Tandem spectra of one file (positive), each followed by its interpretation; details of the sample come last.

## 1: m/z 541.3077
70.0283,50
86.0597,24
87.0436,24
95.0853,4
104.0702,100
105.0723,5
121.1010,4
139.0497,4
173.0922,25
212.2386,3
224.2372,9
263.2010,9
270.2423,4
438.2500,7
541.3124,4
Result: Small ions: 104.0702 C4H10NO2+, 87.0436 C4H7O2+, 86.0597 C4H8NO+, 70.0283 C3H4NO+. Retention 9.9 min.

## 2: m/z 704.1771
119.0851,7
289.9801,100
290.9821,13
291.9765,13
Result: Small ions: 119.0851 C9H11+. Formula candidates: C27H41NNaO15P2+, score 0.08. Retention 10.1 min.

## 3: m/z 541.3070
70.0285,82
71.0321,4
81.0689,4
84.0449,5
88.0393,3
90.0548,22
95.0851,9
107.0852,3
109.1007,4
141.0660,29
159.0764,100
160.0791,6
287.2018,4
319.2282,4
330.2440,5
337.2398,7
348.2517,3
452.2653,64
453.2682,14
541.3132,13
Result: Ion formula probably C27H45N2O9+. Retention 10.1 min.
Fragment ions: 70.0285 C3H4NO+; 84.0449 C4H6NO+; 90.0548 C3H8NO2+; 95.0851 C7H11+; 109.1007 C8H13+; 141.0660 C6H9N2O2+; 159.0764 C6H11N2O3+; 452.2653 C27H36N2O4+•; 541.3132 C27H45N2O9+ (precursor)

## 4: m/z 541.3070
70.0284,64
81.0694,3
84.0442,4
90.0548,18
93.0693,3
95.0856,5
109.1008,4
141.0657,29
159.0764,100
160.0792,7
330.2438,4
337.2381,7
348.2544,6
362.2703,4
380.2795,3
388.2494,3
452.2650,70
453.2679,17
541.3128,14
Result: Ion formula probably C27H45N2O9+. Retention 10.1 min.
Fragment ions: 70.0284 C3H4NO+; 84.0442 C4H6NO+; 90.0548 C3H8NO2+; 95.0856 C7H11+; 109.1008 C8H13+; 141.0657 C6H9N2O2+; 159.0764 C6H11N2O3+; 452.2650 C27H36N2O4+•; 541.3128 C27H45N2O9+ (precursor)

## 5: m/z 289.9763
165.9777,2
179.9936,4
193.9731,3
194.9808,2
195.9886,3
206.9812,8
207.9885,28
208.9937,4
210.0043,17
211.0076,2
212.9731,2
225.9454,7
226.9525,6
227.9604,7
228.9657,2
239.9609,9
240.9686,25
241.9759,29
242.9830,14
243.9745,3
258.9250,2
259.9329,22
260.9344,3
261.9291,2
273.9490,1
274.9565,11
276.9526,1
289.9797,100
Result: Reads as inorganic or metal-containing ion. Retention 10.1 min.

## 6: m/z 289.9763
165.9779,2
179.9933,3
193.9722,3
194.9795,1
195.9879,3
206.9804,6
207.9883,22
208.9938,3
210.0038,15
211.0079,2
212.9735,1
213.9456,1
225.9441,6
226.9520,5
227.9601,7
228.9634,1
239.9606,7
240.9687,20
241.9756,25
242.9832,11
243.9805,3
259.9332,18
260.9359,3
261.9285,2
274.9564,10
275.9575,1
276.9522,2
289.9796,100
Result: Reads as inorganic or metal-containing ion. Retention 10.2 min.

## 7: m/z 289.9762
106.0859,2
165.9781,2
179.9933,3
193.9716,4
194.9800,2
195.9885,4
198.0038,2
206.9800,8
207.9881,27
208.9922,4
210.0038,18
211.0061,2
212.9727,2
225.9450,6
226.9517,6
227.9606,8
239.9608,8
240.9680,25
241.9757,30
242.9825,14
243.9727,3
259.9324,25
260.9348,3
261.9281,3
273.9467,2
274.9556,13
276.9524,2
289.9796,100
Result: Reads as inorganic or metal-containing ion. Retention 10.2 min.

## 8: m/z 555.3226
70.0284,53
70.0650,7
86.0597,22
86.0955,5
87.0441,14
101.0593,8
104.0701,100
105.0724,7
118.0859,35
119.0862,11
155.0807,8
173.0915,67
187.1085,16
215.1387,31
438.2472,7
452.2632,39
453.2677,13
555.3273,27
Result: Small ions: 173.0915 C7H13N2O3+, 118.0859 C5H12NO2+, 104.0701 C4H10NO2+, 101.0593 C5H9O2+, 87.0441 C4H7O2+, 86.0597 C4H8NO+, 70.0650 C4H8N+, 70.0284 C3H4NO+. Retention 10.2 min.

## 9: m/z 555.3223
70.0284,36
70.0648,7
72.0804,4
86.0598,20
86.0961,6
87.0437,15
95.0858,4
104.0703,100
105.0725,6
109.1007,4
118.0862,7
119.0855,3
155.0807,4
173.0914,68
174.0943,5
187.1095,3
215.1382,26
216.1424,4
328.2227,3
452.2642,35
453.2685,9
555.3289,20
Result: Small ions: 173.0914 C7H13N2O3+, 118.0862 C5H12NO2+, 104.0703 C4H10NO2+, 87.0437 C4H7O2+, 86.0961 C5H12N+, 86.0598 C4H8NO+, 70.0648 C4H8N+, 70.0284 C3H4NO+. Retention 10.2 min.

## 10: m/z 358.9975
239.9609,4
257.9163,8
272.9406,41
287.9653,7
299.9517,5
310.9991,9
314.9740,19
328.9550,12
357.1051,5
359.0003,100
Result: Reads as inorganic or metal-containing ion. Retention 10.2 min.

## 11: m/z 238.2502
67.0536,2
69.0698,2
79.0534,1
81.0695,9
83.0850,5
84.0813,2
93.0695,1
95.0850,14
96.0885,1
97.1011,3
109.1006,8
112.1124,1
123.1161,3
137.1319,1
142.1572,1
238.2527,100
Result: Likely formula C16H31N ([M+H]+, ion C16H32N+). Retention 10.3 min.
Fragment ions: 67.0536 C5H7+; 69.0698 C5H9+; 79.0534 C6H7+; 81.0695 C6H9+; 83.0850 C6H11+; 84.0813 C5H10N+; 93.0695 C7H9+; 95.0850 C7H11+; 97.1011 C7H13+; 109.1006 C8H13+; 112.1124 C7H14N+; 123.1161 C9H15+; 137.1319 C10H17+; 238.2527 C16H32N+ (precursor)

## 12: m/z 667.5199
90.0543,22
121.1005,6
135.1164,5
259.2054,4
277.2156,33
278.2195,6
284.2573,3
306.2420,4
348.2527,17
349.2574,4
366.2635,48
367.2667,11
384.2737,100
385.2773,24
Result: Small ions: 135.1164 C10H15+, 121.1005 C9H13+, 90.0543 C3H8NO2+. Formula candidates: C38H71N2O7+, score 0.47. Retention 10.3 min.

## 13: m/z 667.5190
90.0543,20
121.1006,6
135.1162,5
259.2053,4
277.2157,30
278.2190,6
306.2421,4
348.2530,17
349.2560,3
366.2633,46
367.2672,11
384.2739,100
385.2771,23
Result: Small ions: 121.1006 C9H13+, 90.0543 C3H8NO2+. Formula candidates: C38H71N2O7+, score 0.48. Retention 10.4 min.

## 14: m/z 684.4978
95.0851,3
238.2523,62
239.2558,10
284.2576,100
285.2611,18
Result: Formula candidates: C38H70NO9+, score 0.67. If right, neutral C38H69NO9, [M+H]+. If C38H70NO9+: peaks explained: 284.2576 C17H34NO2+, 238.2523 C16H32N+. Retention 10.4 min.

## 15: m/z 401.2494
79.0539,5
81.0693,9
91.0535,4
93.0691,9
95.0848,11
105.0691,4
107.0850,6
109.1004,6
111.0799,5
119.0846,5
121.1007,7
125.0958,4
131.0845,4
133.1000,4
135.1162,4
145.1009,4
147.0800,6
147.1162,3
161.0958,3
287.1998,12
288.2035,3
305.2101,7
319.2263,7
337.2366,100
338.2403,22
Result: Likely formula C21H36O7 ([M+H]+, ion C21H37O7+). Retention 10.4 min.
Fragment ions: 79.0539 C6H7+; 81.0693 C6H9+; 91.0535 C7H7+; 93.0691 C7H9+; 95.0848 C7H11+; 107.0850 C8H11+; 109.1004 C8H13+; 111.0799 C7H11O+; 119.0846 C9H11+; 121.1007 C9H13+; 133.1000 C10H13+; 145.1009 C11H13+; 147.0800 C10H11O+; 287.1998 C19H27O2+; 305.2101 C19H29O3+ (C2H8O4 lost); 319.2263 C20H31O3+ (CH6O4 lost); 337.2366 C20H33O4+ (CH2O2 + H2O lost)

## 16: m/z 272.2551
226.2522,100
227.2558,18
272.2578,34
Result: [M+H]+ of C16H33NO2; a weak lead is 2-aminohexadecanoic acid, CCCCCCCCCCCCCCC(N)C(=O)O or something close to it. Class: Carboxylic acids and derivatives. Retention 10.4 min.
Fragment ions: 226.2522 C15H32N+ (CH2O2 lost); 272.2578 C16H34NO2+ (precursor)
Possible structures for C16H33NO2 [M+H]+ (probability): 2-aminohexadecanoic acid, CCCCCCCCCCCCCCC(N)C(=O)O: 0.53; not listed: 0.47

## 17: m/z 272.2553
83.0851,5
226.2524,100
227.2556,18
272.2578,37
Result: [M+H]+ of C16H33NO2; a weak lead is 2-aminohexadecanoic acid, CCCCCCCCCCCCCCC(N)C(=O)O or something close to it. Class: Carboxylic acids and derivatives. Retention 10.4 min.
Fragment ions: 83.0851 C6H11+; 226.2524 C15H32N+ (CH2O2 lost); 272.2578 C16H34NO2+ (precursor)
Possible structures for C16H33NO2 [M+H]+ (probability): 2-aminohexadecanoic acid, CCCCCCCCCCCCCCC(N)C(=O)O: 0.53; not listed: 0.47

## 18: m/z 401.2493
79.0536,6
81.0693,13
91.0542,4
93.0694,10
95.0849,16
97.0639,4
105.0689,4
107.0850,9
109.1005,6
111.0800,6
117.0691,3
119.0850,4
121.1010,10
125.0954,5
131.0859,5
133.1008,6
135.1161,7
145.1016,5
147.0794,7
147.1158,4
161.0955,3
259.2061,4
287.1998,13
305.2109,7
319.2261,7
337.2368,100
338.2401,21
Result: Likely formula C21H36O7 ([M+H]+, ion C21H37O7+). Retention 10.4 min.
Fragment ions: 79.0536 C6H7+; 81.0693 C6H9+; 91.0542 C7H7+; 93.0694 C7H9+; 95.0849 C7H11+; 107.0850 C8H11+; 109.1005 C8H13+; 111.0800 C7H11O+; 119.0850 C9H11+; 121.1010 C9H13+; 125.0954 C8H13O+; 131.0859 C10H11+; 133.1008 C10H13+; 135.1161 C10H15+; 145.1016 C11H13+; 147.0794 C10H11O+; 287.1998 C19H27O2+; 305.2109 C19H29O3+ (C2H8O4 lost); 319.2261 C20H31O3+ (CH6O4 lost); 337.2368 C20H33O4+ (CH2O2 + H2O lost)

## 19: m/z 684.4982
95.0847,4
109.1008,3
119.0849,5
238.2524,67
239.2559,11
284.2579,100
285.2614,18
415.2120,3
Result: Formula candidates: C38H70NO9+, score 0.66. If right, neutral C38H69NO9, [M+H]+. If C38H70NO9+: assigned ions: 284.2579 C17H34NO2+, 238.2524 C16H32N+, 119.0849 C9H11+. Retention 10.4 min.

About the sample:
Organism or sample type: Burkholderia
Instrument: impact
Medium: LB
Genotype: wild type
Time: 48 h
Strain: Burkholderia cenocepacia J2315
Extract: ethyl acetate
Study: Burkholderia trimethoprim LB
